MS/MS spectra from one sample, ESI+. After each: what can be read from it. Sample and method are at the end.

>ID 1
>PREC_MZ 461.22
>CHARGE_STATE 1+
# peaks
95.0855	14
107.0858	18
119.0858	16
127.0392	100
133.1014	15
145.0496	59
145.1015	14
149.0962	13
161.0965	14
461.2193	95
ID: Low-mass fragments fit 149.0962 C10H13O+, 145.0496 C6H9O4+, 127.0392 C6H7O3+, 119.0858 C9H11+, 107.0858 C8H11+, 95.0855 C7H11+. No confident formula. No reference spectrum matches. Eluted at 7.6 min.

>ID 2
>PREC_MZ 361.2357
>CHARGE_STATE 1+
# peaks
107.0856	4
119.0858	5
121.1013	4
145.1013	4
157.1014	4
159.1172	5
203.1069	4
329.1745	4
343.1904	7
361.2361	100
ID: Low-mass fragments fit 121.1013 C9H13+, 119.0858 C9H11+, 107.0856 C8H11+. No confident formula. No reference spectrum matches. Eluted at 9.3 min.

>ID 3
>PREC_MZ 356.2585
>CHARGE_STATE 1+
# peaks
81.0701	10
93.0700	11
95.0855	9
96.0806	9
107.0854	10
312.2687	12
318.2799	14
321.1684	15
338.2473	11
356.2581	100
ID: Low-mass fragments fit 107.0854 C8H11+, 96.0806 C6H10N+, 95.0855 C7H11+, 93.0700 C7H9+, 81.0701 C6H9+. No confident formula. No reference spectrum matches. Eluted at 7.9 min.

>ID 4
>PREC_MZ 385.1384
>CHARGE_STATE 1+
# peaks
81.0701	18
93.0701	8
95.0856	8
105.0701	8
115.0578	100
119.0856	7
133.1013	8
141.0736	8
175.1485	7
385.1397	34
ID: Low-mass fragments fit 119.0856 C9H11+, 105.0701 C8H9+, 95.0856 C7H11+, 93.0701 C7H9+, 81.0701 C6H9+. No confident formula. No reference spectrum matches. Eluted at 8.7 min.

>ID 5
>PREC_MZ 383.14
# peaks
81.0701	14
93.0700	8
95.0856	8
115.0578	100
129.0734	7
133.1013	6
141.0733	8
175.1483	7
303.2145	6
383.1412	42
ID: Low-mass fragments fit 95.0856 C7H11+, 93.0700 C7H9+, 81.0701 C6H9+. No confident formula. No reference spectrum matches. Eluted at 8.7 min.

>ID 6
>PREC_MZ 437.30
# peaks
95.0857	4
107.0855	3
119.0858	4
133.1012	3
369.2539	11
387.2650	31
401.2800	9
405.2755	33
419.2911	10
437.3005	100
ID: Low-mass fragments fit 119.0858 C9H11+, 107.0855 C8H11+, 95.0857 C7H11+. No confident formula. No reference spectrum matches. Eluted at 6.9 min.

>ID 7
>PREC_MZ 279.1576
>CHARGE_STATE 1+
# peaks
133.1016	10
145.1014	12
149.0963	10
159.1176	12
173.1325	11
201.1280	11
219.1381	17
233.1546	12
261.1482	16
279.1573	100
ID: Low-mass fragments fit 173.1325 C13H17+, 149.0963 C10H13O+. No confident formula. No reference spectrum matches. Eluted at 8.7 min.

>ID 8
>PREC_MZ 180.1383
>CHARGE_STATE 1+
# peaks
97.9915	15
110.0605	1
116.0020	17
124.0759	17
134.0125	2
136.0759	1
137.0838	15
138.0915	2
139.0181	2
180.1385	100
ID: Low-mass fragments fit 138.0915 C8H12NO+, 124.0759 C7H10NO+. No confident formula. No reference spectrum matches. Eluted at 8.6 min.

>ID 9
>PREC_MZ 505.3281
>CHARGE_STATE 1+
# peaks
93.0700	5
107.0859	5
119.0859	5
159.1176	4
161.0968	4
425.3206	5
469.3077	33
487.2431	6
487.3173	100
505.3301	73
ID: Low-mass fragments fit 119.0859 C9H11+, 107.0859 C8H11+. No confident formula. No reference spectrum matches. Eluted at 7.3 min.

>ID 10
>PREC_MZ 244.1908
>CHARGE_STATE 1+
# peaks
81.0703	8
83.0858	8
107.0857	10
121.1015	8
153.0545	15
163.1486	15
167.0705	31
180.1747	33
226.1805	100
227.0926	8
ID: Low-mass fragments fit 83.0858 C6H11+, 81.0703 C6H9+. No confident formula. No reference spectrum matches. Eluted at 7.3 min.

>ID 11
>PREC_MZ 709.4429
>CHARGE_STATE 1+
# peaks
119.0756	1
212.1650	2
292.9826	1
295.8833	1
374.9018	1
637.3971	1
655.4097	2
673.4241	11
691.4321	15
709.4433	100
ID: No confident formula. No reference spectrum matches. Eluted at 8.7 min.

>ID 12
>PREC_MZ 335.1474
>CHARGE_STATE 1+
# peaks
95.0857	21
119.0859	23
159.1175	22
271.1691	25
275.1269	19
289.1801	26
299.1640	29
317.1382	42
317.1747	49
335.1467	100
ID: Low-mass fragments fit 119.0859 C9H11+, 95.0857 C7H11+. No confident formula. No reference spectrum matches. Eluted at 7.9 min.

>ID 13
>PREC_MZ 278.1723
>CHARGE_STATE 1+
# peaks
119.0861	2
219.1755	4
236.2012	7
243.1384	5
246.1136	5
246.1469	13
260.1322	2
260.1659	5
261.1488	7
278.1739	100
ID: No confident formula. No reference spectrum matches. Eluted at 8.0 min.

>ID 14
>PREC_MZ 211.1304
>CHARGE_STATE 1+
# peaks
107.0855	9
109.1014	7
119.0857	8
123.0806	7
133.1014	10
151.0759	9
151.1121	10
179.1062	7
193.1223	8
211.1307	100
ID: Low-mass fragments fit 151.0759 C9H11O2+. No confident formula. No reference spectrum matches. Eluted at 7.3 min.

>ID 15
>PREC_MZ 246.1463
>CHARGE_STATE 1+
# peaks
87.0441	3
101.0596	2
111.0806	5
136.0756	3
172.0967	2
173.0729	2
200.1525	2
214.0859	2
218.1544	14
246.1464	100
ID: Low-mass fragments fit 172.0967 C8H14NO3+, 136.0756 C8H10NO+, 111.0806 C7H11O+, 101.0596 C5H9O2+, 87.0441 C4H7O2+. Often a marker: 136.0756 (tyrosine immonium); isomers are possible. No confident formula. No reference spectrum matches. Eluted at 8.0 min.

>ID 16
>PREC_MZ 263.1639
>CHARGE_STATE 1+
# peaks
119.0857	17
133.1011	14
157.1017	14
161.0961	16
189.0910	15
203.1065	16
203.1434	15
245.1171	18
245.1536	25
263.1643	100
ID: Low-mass fragments fit 119.0857 C9H11+. No confident formula. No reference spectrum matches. Eluted at 8.1 min.

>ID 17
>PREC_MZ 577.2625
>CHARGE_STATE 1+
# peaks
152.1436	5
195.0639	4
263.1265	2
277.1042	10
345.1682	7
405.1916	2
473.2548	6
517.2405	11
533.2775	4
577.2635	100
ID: Low-mass fragments fit 152.1436 C10H18N+. No confident formula. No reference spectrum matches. Eluted at 6.6 min.

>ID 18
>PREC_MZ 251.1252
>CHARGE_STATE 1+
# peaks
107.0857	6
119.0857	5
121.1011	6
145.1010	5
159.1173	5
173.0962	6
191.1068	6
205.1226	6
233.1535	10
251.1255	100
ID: Low-mass fragments fit 121.1011 C9H13+, 107.0857 C8H11+. No confident formula. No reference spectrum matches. Eluted at 7.9 min.

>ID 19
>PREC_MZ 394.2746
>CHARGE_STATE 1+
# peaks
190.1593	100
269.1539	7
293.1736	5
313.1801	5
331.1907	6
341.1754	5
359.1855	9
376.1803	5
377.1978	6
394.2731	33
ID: No confident formula. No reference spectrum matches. Eluted at 7.8 min.

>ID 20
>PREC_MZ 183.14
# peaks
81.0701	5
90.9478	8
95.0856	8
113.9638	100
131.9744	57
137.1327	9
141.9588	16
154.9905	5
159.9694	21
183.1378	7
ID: Low-mass fragments fit 137.1327 C10H17+, 95.0856 C7H11+. No confident formula. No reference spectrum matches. Eluted at 9.5 min.

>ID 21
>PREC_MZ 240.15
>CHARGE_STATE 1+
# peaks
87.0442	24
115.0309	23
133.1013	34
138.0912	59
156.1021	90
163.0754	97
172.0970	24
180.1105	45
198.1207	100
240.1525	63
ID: No confident formula. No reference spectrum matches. Eluted at 7.5 min.

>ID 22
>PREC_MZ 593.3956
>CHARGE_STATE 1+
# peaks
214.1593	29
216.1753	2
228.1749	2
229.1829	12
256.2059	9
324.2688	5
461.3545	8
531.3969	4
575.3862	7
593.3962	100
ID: No confident formula. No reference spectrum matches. Eluted at 8.5 min.

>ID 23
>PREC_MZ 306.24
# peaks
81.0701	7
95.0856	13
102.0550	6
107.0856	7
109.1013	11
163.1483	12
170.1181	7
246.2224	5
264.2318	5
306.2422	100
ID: Low-mass fragments fit 170.1181 C9H16NO2+, 109.1013 C8H13+, 102.0550 C4H8NO2+, 95.0856 C7H11+, 81.0701 C6H9+. No confident formula. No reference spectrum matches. Eluted at 6.5 min.

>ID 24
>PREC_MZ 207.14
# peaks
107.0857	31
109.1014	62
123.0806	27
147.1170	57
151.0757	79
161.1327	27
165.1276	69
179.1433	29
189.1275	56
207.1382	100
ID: Low-mass fragments fit 165.1276 C11H17O+, 161.1327 C12H17+, 151.0757 C9H11O2+, 147.1170 C11H15+, 123.0806 C8H11O+, 109.1014 C8H13+, 107.0857 C8H11+. No confident formula. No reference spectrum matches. Eluted at 7.1 min.

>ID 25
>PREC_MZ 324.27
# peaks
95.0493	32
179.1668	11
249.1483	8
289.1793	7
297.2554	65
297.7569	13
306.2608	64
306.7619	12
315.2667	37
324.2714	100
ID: Low-mass fragments fit 95.0493 C6H7O+. No confident formula. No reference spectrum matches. Eluted at 7.8 min.

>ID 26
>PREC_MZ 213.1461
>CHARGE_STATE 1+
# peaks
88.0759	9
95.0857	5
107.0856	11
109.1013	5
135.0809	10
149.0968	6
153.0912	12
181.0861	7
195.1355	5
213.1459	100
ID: Low-mass fragments fit 153.0912 C9H13O2+. No confident formula. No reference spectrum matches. Eluted at 6.7 min.

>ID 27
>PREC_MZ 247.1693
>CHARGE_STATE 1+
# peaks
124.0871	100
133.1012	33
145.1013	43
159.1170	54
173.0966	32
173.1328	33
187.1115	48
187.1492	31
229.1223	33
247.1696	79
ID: The ion at 124.0871 would be the monomer if this is a proton-bound dimer. Low-mass fragments fit 173.1328 C13H17+. No confident formula. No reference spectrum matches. Eluted at 9.4 min.

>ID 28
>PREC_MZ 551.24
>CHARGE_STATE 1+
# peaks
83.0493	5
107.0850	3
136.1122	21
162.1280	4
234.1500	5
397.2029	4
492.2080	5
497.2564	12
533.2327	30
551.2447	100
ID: Low-mass fragments fit 162.1280 C11H16N+, 136.1122 C9H14N+, 83.0493 C5H7O+. No confident formula. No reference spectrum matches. Eluted at 7.6 min.

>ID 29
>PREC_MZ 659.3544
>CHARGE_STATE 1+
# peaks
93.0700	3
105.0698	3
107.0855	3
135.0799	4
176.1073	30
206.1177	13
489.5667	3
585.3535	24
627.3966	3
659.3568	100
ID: Low-mass fragments fit 107.0855 C8H11+, 105.0698 C8H9+, 93.0700 C7H9+. No confident formula. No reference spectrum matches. Eluted at 6.1 min.

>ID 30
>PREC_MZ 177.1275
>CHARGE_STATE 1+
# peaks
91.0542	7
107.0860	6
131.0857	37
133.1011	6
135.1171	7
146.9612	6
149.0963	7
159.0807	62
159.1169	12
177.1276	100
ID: Low-mass fragments fit 149.0963 C10H13O+, 135.1171 C10H15+, 131.0857 C10H11+, 107.0860 C8H11+, 91.0542 C7H7+. No confident formula. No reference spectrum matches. Eluted at 7.9 min.

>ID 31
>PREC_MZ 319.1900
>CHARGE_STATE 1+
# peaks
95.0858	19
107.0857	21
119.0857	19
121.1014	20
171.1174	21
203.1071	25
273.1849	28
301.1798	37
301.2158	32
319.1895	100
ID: Low-mass fragments fit 171.1174 C13H15+, 121.1014 C9H13+, 119.0857 C9H11+, 107.0857 C8H11+, 95.0858 C7H11+. No confident formula. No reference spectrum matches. Eluted at 9.4 min.

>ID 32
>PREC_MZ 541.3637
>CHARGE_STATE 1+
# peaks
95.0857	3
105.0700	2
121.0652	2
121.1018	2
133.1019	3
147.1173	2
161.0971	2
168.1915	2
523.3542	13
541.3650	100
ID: Low-mass fragments fit 147.1173 C11H15+, 121.1018 C9H13+, 121.0652 C8H9O+, 105.0700 C8H9+, 95.0857 C7H11+. No confident formula. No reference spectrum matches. Eluted at 8.1 min.

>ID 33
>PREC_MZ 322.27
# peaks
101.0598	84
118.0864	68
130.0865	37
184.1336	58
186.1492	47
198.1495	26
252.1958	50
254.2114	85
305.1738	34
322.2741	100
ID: Low-mass fragments fit 130.0865 C6H12NO2+, 118.0864 C5H12NO2+, 101.0598 C5H9O2+. No confident formula. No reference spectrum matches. Eluted at 8.0 min.

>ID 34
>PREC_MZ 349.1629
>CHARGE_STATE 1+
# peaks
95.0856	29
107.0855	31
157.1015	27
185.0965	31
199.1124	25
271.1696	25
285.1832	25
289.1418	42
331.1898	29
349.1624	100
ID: Low-mass fragments fit 107.0855 C8H11+, 95.0856 C7H11+. No confident formula. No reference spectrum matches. Eluted at 9.2 min.

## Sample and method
Source given for the study: environmental samples
Acquired on: Q Exactive
Study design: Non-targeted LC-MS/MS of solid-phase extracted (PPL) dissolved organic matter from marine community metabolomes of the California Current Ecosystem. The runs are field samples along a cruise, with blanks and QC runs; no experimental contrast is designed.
This injection: extract: PPL solid-phase extraction, methanol elution; material: seawater dissolved organic matter; method: C18 reverse phase, positive ESI, Q Exactive; latitude and longitude as deposited: 34.85 N, 121.48 W
Study: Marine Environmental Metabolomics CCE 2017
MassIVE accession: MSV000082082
